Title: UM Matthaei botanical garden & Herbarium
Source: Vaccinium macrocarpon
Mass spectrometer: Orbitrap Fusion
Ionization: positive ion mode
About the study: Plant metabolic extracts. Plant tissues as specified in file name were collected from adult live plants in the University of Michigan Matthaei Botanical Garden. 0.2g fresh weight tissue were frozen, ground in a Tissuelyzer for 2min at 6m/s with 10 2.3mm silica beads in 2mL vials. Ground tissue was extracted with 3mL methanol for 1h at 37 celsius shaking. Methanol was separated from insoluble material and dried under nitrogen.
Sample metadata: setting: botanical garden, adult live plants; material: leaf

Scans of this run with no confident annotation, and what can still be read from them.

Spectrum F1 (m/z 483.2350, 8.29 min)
  121.065 : 20 [C8H9O+]
  167.070 : 53 [C9H11O3+]
  177.127 : 42 [C12H17O+]
  187.036 : 43 [C9H8NaO3+]
  199.109 : 5
  223.133 : 15 [C13H19O3+]
  245.115 : 89 [C13H18NaO3+]
  309.073 : 125 [C16H14NaO5+]
  353.154 : 11
  355.172 : 16 [C16H28NaO7+]
  357.188 : 10 [C16H30NaO7+]
  401.177 : 111
  409.162 : 143 [C22H26NaO6+]
  442.206 : 8
  483.235 : 999 [precursor]
Which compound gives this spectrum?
Best ion formula, uncertain: C26H36NaO7+. (p = 0.65)

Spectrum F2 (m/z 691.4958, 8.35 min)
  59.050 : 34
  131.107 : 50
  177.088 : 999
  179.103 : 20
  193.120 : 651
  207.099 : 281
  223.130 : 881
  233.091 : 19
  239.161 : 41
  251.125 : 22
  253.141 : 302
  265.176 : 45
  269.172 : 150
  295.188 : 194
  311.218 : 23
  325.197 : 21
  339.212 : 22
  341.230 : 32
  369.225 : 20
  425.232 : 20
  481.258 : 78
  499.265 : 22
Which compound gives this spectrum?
No confident formula. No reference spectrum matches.

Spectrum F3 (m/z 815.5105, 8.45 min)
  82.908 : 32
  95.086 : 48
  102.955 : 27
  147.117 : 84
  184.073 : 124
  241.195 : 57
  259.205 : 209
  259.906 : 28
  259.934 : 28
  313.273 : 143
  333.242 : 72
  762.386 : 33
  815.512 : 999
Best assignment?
By mass alone: 147.117 C11H15+, 95.086 C7H11+. No confident formula. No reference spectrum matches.
